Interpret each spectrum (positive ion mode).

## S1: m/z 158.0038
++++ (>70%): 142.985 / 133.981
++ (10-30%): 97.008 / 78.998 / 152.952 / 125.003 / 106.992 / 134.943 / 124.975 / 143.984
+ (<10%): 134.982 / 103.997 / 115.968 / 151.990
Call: Likely inorganic or metal-containing ion. Estimated probability 0.80. Observed at 0.6 min.

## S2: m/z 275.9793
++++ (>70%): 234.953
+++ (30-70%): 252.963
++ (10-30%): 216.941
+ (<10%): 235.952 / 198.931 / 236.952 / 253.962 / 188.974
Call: Likely inorganic or metal-containing ion. Estimated probability 0.80. Observed at 0.7 min.

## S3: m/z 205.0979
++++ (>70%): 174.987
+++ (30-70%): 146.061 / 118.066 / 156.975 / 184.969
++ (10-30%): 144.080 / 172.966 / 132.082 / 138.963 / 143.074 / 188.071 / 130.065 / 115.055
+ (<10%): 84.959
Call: Ion formula C11H13N2O2+; adduct and structure open. Some main peaks are unassigned, so the spectrum may be mixed. Observed at 0.9 min.

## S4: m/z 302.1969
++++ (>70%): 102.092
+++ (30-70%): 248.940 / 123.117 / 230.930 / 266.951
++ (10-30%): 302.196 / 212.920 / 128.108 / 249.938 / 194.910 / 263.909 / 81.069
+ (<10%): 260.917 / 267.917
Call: [M+H]+ of C15H27NO5; best candidate, uncertain: CC1(C)CC(OC(=O)CCC(=O)O)CC(C)(C)N1CCO. Observed at 0.8 min.

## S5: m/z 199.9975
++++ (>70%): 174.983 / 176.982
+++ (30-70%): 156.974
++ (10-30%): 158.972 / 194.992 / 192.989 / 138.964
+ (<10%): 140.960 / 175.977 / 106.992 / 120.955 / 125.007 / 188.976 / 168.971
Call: Likely inorganic or metal-containing ion. Estimated probability 0.80. Observed at 0.9 min.

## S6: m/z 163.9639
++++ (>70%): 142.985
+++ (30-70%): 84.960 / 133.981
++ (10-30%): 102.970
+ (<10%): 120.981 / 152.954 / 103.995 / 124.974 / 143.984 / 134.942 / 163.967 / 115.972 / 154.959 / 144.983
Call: Likely inorganic or metal-containing ion. Estimated probability 0.80. Observed at 0.7 min.

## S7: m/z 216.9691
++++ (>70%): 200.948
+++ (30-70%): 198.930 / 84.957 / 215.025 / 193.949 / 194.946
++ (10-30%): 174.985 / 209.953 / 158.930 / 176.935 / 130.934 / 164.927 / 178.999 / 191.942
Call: Likely inorganic or metal-containing ion. Estimated probability 0.80. Observed at 1.0 min.

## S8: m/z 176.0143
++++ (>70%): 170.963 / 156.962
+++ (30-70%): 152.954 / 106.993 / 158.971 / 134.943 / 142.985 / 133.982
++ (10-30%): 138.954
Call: Likely inorganic or metal-containing ion. Estimated probability 0.80. Observed at 0.7 min.

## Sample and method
Source: Mus musculus
Mass spectrometer: impact
Preparation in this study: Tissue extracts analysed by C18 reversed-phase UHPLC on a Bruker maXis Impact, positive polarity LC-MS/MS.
Method: C18 RP-UHPLC positive maXis Impact
Material: uterus
Treatment: GBS colonization
